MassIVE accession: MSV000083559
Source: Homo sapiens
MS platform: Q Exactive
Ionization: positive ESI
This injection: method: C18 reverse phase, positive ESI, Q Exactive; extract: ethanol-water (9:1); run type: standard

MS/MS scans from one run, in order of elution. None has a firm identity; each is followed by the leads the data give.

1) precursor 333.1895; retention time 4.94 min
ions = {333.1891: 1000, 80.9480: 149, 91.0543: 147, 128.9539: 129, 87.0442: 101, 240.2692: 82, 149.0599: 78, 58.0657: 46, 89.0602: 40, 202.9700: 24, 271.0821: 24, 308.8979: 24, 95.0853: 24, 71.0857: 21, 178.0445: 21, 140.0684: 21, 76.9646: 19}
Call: Small ions: 95.0853 C7H11+, 91.0543 C7H7+, 89.0602 C4H9O2+, 87.0442 C4H7O2+, 71.0857 C5H11+, 58.0657 C3H8N+. Often a marker: 91.0543 (benzyl or tropylium), 89.0602 (polyethylene glycol unit); isomers are possible. No formula scored well. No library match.

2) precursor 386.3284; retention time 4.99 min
ions = {323.2944: (1000, "C21H39O2+ loss of CH5NO2"), 95.0856: (518, "C7H11+"), 109.1013: (373, "C8H13+"), 324.2963: 300, 81.0702: (245, "C6H9+"), 57.0704: (127, "C4H9+"), 85.0648: (125, "C5H9O+"), 123.1167: (118, "C9H15+"), 57.0340: (112, "C3H5O+"), 97.1014: (112, "C7H13+"), 69.0703: (105, "C5H9+"), 90.9767: 104, 341.2439: 94, 111.1168: (89, "C8H15+"), 83.0858: (87, "C6H11+"), 71.0495: (81, "C4H7O+"), 71.0857: (73, "C5H11+"), 135.1170: (68, "C10H15+")}
Call: Ion formula probably C22H44NO4+.

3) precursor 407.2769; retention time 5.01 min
ions = {89.0599: 1000, 195.1234: (807, "C8H19O5+"), 407.2775: (771, "C22H40NaO5+ (precursor)"), 133.0862: 496, 57.0705: (297, "C4H9+"), 71.0860: (265, "C5H11+"), 135.0033: 224, 73.0288: (210, "C3H5O2+"), 361.2714: (106, "C21H38NaO3+ loss of CH2O2"), 85.1014: (104, "C6H13+"), 177.1122: 66, 69.0707: (60, "C5H9+"), 81.0702: (51, "C6H9+"), 97.1013: (48, "C7H13+"), 59.0495: (44, "C3H7O+"), 87.0445: (43, "C4H7O2+"), 360.3034: 42, 192.2259: 40}
Call: Ion formula probably C22H40NaO5+. This ion alone may not settle the call.

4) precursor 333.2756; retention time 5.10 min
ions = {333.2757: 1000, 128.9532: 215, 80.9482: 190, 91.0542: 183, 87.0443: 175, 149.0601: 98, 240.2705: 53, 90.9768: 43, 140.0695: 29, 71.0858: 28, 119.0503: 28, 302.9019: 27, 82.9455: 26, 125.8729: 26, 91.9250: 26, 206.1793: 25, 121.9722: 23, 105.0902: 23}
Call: Small ions: 105.0902 C5H13O2+, 91.0542 C7H7+, 87.0443 C4H7O2+, 71.0858 C5H11+. Often a marker: 91.0542 (benzyl or tropylium); isomers are possible. No formula scored well. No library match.

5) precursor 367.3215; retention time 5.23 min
ions = {162.9983: 1000, 349.3098: (851, "C23H41O2+ loss of H2O"), 327.2300: 755, 95.0856: (736, "C7H11+"), 81.0702: (596, "C6H9+"), 83.0493: (496, "C5H7O+"), 69.0702: (496, "C5H9+"), 184.8890: 493, 57.0704: (491, "C4H9+"), 83.0858: (453, "C6H11+"), 109.1012: (363, "C8H13+"), 135.1169: (347, "C10H15+"), 97.1012: (344, "C7H13+"), 127.0754: (332, "C7H11O2+"), 90.9766: 325, 121.1016: (281, "C9H13+"), 87.0442: (194, "C4H7O2+"), 59.0497: (183, "C3H7O+")}
Call: Ion C23H43O3+, likely [M+H]+ of C23H42O3; structure open.

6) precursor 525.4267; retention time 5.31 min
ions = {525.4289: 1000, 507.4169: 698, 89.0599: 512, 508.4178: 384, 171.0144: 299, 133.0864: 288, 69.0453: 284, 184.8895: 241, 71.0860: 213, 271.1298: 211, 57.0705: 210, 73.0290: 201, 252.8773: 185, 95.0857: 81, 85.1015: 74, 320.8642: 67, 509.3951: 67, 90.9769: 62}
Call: Mass differences fit H2O to 507.4169. Small ions: 95.0857 C7H11+, 89.0599 C4H9O2+, 85.1015 C6H13+, 73.0290 C3H5O2+, 71.0860 C5H11+, 69.0453 C3H5N2+, 57.0705 C4H9+. Often a marker: 89.0599 (polyethylene glycol unit); isomers are possible. No formula scored well. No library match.

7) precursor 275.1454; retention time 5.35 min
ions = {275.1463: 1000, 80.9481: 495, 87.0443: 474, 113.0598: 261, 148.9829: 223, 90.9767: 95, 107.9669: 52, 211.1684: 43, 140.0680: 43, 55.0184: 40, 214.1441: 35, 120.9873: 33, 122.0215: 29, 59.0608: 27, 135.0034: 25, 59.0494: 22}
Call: Small ions: 59.0608 C2H7N2+, 55.0184 C3H3O+. No formula scored well. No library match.

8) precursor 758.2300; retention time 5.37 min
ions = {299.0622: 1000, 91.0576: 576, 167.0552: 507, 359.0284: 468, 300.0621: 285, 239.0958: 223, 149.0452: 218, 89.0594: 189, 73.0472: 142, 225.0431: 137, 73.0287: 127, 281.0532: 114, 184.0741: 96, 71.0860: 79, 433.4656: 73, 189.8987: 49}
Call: Small ions: 89.0594 C4H9O2+, 73.0287 C3H5O2+, 71.0860 C5H11+. Often a marker: 89.0594 (polyethylene glycol unit); isomers are possible. No formula scored well. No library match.

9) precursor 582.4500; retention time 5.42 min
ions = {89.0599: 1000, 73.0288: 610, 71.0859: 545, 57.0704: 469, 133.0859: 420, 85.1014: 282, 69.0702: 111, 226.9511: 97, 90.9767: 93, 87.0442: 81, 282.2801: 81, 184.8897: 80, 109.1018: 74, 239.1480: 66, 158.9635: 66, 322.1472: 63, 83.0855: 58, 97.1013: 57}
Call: Small ions: 109.1018 C8H13+, 97.1013 C7H13+, 89.0599 C4H9O2+, 87.0442 C4H7O2+, 85.1014 C6H13+, 83.0855 C6H11+, 73.0288 C3H5O2+, 71.0859 C5H11+, 69.0702 C5H9+, 57.0704 C4H9+. Often a marker: 89.0599 (polyethylene glycol unit); isomers are possible. Candidate ion formulas, none certain: C30H65NO7P+ (score 0.35, explains 83%). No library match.

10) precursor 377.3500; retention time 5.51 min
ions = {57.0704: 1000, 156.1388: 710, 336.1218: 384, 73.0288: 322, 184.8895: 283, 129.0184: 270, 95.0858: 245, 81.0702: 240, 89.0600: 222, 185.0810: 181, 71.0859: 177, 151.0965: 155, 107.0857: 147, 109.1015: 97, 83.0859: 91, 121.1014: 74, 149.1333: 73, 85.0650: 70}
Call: Small ions: 156.1388 C9H18NO+, 149.1333 C11H17+, 121.1014 C9H13+, 109.1015 C8H13+, 107.0857 C8H11+, 95.0858 C7H11+, 89.0600 C4H9O2+, 83.0859 C6H11+, 81.0702 C6H9+, 73.0288 C3H5O2+, 71.0859 C5H11+, 57.0704 C4H9+. Often a marker: 89.0600 (polyethylene glycol unit); isomers are possible. No formula scored well. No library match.

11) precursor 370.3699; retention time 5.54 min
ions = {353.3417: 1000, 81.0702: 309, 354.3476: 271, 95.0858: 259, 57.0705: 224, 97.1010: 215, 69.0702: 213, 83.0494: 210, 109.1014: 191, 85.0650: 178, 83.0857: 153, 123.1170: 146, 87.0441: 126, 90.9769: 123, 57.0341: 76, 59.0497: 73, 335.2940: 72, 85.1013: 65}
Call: Candidate ion formulas, none certain: C23H48NO2+ (score 0.75, explains 90%). Top candidate: [M+H]+ of C23H47NO2. Under C23H48NO2+: main product ions: 353.3417 C23H45O2+, 123.1170 C9H15+, 109.1014 C8H13+, 97.1010 C7H13+, 95.0858 C7H11+, 87.0441 C4H7O2+, 85.1013 C6H13+, 85.0650 C5H9O+, 83.0857 C6H11+, 83.0494 C5H7O+, 81.0702 C6H9+, 69.0702 C5H9+, 59.0497 C3H7O+, 57.0705 C4H9+, 57.0341 C3H5O+. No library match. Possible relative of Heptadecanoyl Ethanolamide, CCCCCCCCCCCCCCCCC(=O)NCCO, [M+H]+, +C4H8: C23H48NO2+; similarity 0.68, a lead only.

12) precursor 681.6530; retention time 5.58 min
ions = {100.1122: (1000, "C6H14N+"), 381.3847: (797, "C24H49N2O+"), 645.6303: (266, "C42H81N2O2+ loss of 2 H2O"), 382.3864: 233, 646.6313: 166, 364.3572: (150, "C24H46NO+"), 117.1385: (74, "C6H17N2+"), 83.0858: (51, "C6H11+"), 109.1010: (49, "C8H13+"), 617.9918: 42, 217.0145: 37, 57.0702: 35, 260.1752: 34, 95.0855: 31, 70.9721: 29}
Call: [M+H]+ of C42H84N2O4; a weak lead is CCCCCCC(O)CCCCCCCCCCC(=O)NCCCCCCNC(=O)CCCCCCCCCCC(O)CCCCCC or something close to it. Likely class: Fatty Acyls.
Ranked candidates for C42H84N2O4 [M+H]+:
  CCCCCCC(O)CCCCCCCCCCC(=O)NCCCCCCNC(=O)CCCCCCCCCCC(O)CCCCCC (0.56)
  not listed (0.44)

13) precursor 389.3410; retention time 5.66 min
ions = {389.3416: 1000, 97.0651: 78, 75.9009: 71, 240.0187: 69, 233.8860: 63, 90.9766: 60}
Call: Ion formula probably C24H46NaO2+. This ion alone may not settle the call.

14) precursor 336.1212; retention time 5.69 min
ions = {336.1210: (1000, "C18H19NNaO4+ (precursor)"), 85.0285: (162, "C4H5O2+"), 95.0857: (104, "C7H11+"), 89.0597: 96, 73.0285: (91, "C3H5O2+"), 57.0704: (53, "C4H9+"), 113.0600: (50, "C6H9O2+"), 81.0702: (48, "C6H9+"), 97.1013: (48, "C7H13+"), 69.0701: (46, "C5H9+"), 99.0443: (46, "C5H7O2+"), 71.0858: (43, "C5H11+"), 109.1013: (41, "C8H13+"), 85.1014: (37, "C6H13+"), 123.1171: (37, "C9H15+"), 151.0964: 37, 83.0860: (35, "C6H11+"), 91.9301: 34}
Call: Likely Coumarin 314, CCOC(=O)c1cc2cc3c4c(c2oc1=O)CCCN4CCC3 (C18H19NO4, [M+Na]+). Likely class: Coumarins and derivatives. This ion alone may not settle the call.

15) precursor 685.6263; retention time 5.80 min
ions = {105.0700: (1000, "C8H9+"), 386.3425: (812, "C26H44NO+"), 384.3267: (389, "C26H42NO+"), 403.3683: (220, "C26H47N2O+"), 401.3526: (215, "C26H45N2O+"), 131.0861: (163, "C10H11+"), 387.3466: 158, 91.0579: 148, 117.0702: (126, "C9H9+"), 385.3306: 100, 122.0962: (93, "C8H12N+"), 404.3720: 90, 167.0552: 70, 145.1011: (70, "C11H13+"), 109.1014: (44, "C8H13+"), 667.6157: (40, "C44H79N2O2+ loss of H2O"), 73.0471: 39, 402.3550: 38}
Call: Ion C44H81N2O3+, likely [M+H]+ of C44H80N2O3; structure open. Likely class: Fatty Acyls.
Ranked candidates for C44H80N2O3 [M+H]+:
  CCCCCCCCCCCCCCCCCC(=O)NCc1cccc(CNC(=O)CCCCCCCCCCC(O)CCCCCC)c1 (0.30)
  not listed (0.70)

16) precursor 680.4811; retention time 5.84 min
ions = {495.2664: (1000, "C30H40O4P+"), 439.2040: (564, "C26H32O4P+"), 551.3284: (466, "C34H48O4P+"), 607.3918: (372, "C38H56O4P+ loss of C4H11N"), 496.2698: 299, 383.1410: (292, "C22H24O4P+"), 57.0705: (210, "C4H9+ (*C(C)(C)C)"), 608.3943: 192, 552.3344: 182, 663.4539: (179, "C42H64O4P+ loss of NH3"), 440.2082: 158, 327.0779: (142, "C18H16O4P+"), 664.4639: 87, 384.1433: 25, 551.2466: 24}
Call: Likely Tris(2,4-di-tert-butylphenyl)phosphate, CC(C)(C)c1ccc(OP(=O)(Oc2ccc(C(C)(C)C)cc2C(C)(C)C)Oc2ccc(C(C)(C)C)cc2C(C)(C)C)c(C(C)(C)C)c1 (C42H63O4P, [M+NH4]+). Likely class: Organic phosphoric acids and derivatives.
Ranked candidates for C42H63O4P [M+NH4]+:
  Tris(2,4-di-tert-butylphenyl)phosphate, CC(C)(C)c1ccc(OP(=O)(Oc2ccc(C(C)(C)C)cc2C(C)(C)C)Oc2ccc(C(C)(C)C)cc2C(C)(C)C)c(C(C)(C)C)c1 (0.86)
  not listed (0.14)

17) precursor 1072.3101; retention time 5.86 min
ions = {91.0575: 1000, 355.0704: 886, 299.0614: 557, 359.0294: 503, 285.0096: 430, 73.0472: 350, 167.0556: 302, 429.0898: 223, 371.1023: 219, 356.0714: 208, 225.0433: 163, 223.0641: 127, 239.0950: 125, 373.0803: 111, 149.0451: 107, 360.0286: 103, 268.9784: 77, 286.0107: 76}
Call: Likely siloxane background ion.

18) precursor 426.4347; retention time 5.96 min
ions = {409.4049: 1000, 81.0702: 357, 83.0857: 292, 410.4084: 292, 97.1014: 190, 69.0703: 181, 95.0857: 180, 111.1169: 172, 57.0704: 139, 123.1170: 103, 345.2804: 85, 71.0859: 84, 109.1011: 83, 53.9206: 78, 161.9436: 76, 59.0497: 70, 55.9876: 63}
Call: Small ions: 123.1170 C9H15+, 111.1169 C8H15+, 109.1011 C8H13+, 97.1014 C7H13+, 95.0857 C7H11+, 83.0857 C6H11+, 81.0702 C6H9+, 71.0859 C5H11+, 69.0703 C5H9+, 59.0497 C3H7O+, 57.0704 C4H9+. No formula scored well. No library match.

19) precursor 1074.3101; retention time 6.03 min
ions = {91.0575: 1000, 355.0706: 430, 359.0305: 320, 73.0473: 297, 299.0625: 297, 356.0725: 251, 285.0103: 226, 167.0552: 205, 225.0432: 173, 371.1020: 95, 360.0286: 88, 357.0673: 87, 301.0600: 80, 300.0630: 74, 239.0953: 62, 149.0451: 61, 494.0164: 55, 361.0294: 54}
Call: Likely siloxane background ion.

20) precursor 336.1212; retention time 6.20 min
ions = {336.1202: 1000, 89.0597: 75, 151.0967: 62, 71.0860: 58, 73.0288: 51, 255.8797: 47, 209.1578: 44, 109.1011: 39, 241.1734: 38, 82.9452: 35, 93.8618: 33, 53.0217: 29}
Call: Ion formula probably C18H19NNaO4+.

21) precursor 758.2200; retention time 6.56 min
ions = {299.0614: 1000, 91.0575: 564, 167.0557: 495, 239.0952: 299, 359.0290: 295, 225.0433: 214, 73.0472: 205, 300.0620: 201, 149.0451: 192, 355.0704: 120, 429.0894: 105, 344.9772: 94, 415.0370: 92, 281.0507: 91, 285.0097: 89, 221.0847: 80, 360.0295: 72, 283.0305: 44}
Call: Likely siloxane background ion.

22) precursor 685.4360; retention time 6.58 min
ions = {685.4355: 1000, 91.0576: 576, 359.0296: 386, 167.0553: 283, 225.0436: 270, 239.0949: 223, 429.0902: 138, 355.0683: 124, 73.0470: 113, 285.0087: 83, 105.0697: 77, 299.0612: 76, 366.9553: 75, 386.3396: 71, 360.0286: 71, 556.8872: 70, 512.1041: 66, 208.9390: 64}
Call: Likely siloxane background ion.

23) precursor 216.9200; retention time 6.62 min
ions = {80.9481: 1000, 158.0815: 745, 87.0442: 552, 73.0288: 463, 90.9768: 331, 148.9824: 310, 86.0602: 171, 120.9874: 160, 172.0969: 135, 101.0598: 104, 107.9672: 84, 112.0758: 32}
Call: No formula scored well. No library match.

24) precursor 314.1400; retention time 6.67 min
ions = {268.0967: (1000, "C16H14NO3+ loss of C2H6O"), 286.1072: (498, "C16H16NO4+ loss of C2H4"), 269.0999: 164, 90.9767: 120, 177.0139: 93, 80.9481: 48, 287.1110: 37, 245.1125: 36, 279.2313: 30, 95.0852: 26, 258.7821: 26, 234.0083: 26, 217.0061: 26, 280.2354: 24, 109.1012: 24, 107.9207: 24, 133.9519: 23, 234.7947: 23}
Call: Likely Coumarin 314, CCOC(=O)c1cc2cc3c4c(c2oc1=O)CCCN4CCC3 or a close isomer (C18H19NO4, [M+H]+). Likely class: Coumarins and derivatives.
Ranked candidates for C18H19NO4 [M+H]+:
  Coumarin 314, CCOC(=O)c1cc2cc3c4c(c2oc1=O)CCCN4CCC3 (0.43)
  not listed (0.57)

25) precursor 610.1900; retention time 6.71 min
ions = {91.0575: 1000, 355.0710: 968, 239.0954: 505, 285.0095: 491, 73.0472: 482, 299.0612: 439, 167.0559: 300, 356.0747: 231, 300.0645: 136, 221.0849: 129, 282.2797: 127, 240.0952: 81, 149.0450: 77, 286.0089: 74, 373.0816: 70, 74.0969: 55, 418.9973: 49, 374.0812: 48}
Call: Likely siloxane background ion.
